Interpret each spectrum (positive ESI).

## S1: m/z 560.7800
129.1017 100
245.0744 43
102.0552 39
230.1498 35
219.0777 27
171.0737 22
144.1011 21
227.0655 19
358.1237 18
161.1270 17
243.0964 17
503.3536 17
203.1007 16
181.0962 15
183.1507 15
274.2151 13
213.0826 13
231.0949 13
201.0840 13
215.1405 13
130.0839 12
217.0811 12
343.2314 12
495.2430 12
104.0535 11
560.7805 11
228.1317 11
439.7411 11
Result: Fragments with one fitting formula: 102.0552 C4H8NO2+. RT = 3.7 min

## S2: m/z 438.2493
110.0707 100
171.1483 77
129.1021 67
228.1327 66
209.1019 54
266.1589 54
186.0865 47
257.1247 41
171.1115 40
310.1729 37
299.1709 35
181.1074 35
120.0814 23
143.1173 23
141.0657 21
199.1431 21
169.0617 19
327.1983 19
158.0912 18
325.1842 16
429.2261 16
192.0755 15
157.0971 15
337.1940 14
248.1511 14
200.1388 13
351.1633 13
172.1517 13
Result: Not annotated. RT = 3.7 min

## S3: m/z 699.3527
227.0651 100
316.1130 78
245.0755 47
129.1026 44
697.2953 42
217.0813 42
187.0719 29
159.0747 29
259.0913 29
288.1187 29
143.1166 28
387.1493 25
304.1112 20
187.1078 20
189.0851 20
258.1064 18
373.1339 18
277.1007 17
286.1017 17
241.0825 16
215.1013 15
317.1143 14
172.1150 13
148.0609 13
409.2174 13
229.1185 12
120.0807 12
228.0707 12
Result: Unknown. RT = 3.6 min

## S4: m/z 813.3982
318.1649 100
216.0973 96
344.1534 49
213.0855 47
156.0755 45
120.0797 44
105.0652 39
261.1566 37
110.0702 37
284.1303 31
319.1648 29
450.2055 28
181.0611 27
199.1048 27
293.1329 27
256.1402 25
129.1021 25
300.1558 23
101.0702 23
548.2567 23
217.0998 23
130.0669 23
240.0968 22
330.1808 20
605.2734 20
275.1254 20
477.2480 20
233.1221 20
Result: Fragments with one fitting formula: 105.0652 C3H9N2O2+, 101.0702 C4H9N2O+. RT = 4.7 min

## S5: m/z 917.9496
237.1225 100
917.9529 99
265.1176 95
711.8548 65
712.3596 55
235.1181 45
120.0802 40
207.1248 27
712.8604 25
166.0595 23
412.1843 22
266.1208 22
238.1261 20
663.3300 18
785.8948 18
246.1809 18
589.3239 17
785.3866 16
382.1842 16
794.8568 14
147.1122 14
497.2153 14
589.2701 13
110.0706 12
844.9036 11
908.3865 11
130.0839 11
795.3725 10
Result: Fragments with one fitting formula: 147.1122 C6H15N2O2+. RT = 4.1 min

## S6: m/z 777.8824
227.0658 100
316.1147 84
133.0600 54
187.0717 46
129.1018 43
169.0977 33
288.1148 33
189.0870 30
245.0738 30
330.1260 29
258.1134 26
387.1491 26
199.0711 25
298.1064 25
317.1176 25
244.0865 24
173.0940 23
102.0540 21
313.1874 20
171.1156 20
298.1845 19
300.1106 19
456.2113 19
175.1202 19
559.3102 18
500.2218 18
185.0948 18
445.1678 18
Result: Fragments with one fitting formula: 102.0540 C4H8NO2+. RT = 3.8 min

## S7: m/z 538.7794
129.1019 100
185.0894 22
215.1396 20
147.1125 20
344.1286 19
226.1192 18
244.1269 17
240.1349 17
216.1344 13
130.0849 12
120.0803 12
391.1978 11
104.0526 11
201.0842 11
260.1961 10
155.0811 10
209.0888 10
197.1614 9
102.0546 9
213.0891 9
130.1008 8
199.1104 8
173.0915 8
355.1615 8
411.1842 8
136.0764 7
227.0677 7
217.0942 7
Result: Fragments with one fitting formula: 136.0764 C8H10NO+, 102.0546 C4H8NO2+. RT = 3.8 min

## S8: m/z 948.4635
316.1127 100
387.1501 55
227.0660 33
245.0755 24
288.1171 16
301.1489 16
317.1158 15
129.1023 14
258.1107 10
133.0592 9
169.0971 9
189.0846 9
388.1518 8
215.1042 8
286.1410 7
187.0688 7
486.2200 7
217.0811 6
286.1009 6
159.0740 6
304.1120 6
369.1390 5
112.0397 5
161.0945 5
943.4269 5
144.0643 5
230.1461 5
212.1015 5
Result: Fragments with one fitting formula: 112.0397 C5H6NO2+. RT = 3.8 min

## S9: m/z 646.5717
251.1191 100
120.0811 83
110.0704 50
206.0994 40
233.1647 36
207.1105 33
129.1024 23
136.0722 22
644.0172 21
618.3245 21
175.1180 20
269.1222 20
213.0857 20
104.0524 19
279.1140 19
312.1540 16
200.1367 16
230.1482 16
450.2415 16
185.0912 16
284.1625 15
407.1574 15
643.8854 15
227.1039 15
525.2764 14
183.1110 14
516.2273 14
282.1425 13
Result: Fragments with one fitting formula: 110.0704 C5H8N3+. RT = 4.6 min

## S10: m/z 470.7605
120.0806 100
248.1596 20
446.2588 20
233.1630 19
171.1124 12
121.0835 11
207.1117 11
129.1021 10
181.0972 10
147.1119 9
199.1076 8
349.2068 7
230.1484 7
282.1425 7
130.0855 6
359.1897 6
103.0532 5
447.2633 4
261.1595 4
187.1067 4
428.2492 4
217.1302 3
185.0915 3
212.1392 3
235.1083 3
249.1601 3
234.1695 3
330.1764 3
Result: Fragments with one fitting formula: 147.1119 C6H15N2O2+. RT = 4.2 min

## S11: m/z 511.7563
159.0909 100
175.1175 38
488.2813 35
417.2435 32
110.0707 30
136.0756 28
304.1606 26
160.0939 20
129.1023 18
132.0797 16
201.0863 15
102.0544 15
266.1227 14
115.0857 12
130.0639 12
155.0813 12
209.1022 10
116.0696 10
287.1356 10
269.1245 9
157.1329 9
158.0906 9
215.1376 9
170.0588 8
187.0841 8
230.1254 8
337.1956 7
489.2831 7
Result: Fragments with one fitting formula: 159.0909 C10H11N2+, 116.0696 C5H10NO2+, 115.0857 C5H11N2O+, 102.0544 C4H8NO2+. RT = 3.7 min

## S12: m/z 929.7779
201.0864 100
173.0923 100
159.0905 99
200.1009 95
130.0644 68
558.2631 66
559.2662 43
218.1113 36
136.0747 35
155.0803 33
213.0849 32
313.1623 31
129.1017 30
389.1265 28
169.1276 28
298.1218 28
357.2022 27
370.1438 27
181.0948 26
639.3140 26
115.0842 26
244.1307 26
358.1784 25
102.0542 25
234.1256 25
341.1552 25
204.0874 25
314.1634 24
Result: Fragments with one fitting formula: 130.0644 C9H8N+, 102.0542 C4H8NO2+. RT = 4.3 min

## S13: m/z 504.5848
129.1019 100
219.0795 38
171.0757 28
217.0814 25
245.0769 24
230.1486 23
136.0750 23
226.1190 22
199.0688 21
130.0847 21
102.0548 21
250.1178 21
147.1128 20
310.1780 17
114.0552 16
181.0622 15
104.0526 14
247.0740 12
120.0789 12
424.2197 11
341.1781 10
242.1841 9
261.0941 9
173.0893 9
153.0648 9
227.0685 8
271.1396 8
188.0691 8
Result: Fragments with one fitting formula: 171.0757 C7H11N2O3+, 114.0552 C5H8NO2+, 102.0548 C4H8NO2+. RT = 3.6 min

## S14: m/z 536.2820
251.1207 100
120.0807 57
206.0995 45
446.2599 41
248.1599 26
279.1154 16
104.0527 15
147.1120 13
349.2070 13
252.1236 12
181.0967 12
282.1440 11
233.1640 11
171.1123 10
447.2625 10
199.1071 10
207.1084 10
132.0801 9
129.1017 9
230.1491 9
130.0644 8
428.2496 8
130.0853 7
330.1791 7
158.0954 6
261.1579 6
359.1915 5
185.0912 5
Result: Fragments with one fitting formula: 158.0954 C11H12N+, 147.1120 C6H15N2O2+, 132.0801 C9H10N+, 130.0644 C9H8N+. RT = 4.7 min

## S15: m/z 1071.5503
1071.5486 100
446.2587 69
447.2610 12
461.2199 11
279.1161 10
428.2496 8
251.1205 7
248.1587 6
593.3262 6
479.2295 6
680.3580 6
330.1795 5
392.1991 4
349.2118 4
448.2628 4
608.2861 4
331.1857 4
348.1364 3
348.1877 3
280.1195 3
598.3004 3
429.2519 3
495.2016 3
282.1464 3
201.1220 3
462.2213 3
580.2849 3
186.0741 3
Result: [M+H]+ of C51H78N10O13S; a weak lead is CSCCC(N)C(=O)NC(Cc1ccccc1)C(=O)NC(CC(C)C)C(=O)NC(CO)C(=O)NC(Cc1ccccc1)C(=O)N1CCCC1C(=O)NC(C(=O)NC(C(=O)NC(CCCCN)C(=O)O)C(C)O)C(C)O or something close to it. Estimated probability 0.51. RT = 4.7 min

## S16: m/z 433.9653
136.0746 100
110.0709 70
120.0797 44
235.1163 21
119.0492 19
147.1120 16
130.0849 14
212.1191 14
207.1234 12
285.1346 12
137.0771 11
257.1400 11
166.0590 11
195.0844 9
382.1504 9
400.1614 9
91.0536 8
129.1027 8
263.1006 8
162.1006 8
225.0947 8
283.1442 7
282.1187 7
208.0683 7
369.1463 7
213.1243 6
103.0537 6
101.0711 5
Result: Fragments with one fitting formula: 147.1120 C6H15N2O2+, 103.0537 C8H7+, 101.0711 C4H9N2O+, 91.0536 C7H7+. RT = 4.1 min

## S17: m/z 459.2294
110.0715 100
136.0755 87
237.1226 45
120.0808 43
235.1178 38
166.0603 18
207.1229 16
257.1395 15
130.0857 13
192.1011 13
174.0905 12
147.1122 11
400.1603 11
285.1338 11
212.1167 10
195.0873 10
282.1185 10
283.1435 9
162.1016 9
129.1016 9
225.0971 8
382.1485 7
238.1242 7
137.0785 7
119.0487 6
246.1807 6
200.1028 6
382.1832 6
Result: Fragments with one fitting formula: 162.1016 C9H12N3+, 147.1122 C6H15N2O2+. RT = 4.1 min

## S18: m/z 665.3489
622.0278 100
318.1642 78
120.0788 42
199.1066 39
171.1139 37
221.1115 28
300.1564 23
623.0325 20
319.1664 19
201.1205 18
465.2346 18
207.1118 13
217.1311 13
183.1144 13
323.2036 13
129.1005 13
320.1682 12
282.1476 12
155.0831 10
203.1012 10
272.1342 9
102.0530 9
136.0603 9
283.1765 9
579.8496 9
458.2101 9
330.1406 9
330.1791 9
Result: C31H49N6O10+; most likely C31H48N6O10 as [M+H]+. No structure assigned. Likely class: Polypeptides. A better scan would help confirm this. Estimated probability 0.89. RT = 4.0 min.
Fragment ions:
199.1066 C9H15N2O3+
203.1012 C8H15N2O4+
207.1118 C11H15N2O2+
282.1476 C18H20NO2+
283.1765 C13H23N4O3+
318.1642 C13H24N3O6+
330.1791 C18H24N3O3+
458.2101 C20H32N3O9+
465.2346 C22H33N4O7+

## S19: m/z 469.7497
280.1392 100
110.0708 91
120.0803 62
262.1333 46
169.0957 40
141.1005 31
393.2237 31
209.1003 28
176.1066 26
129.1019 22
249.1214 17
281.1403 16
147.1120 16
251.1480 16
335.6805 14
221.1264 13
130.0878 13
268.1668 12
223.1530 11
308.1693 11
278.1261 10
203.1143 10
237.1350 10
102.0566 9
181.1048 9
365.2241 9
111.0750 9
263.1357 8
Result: Fragments with one fitting formula: 147.1120 C6H15N2O2+. RT = 3.9 min

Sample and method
Organism or sample type: Homo sapiens
Mass spectrometer: maXis
Method: aqueous extract, maXis
Material: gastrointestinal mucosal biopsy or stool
Project: Human dataset
Repository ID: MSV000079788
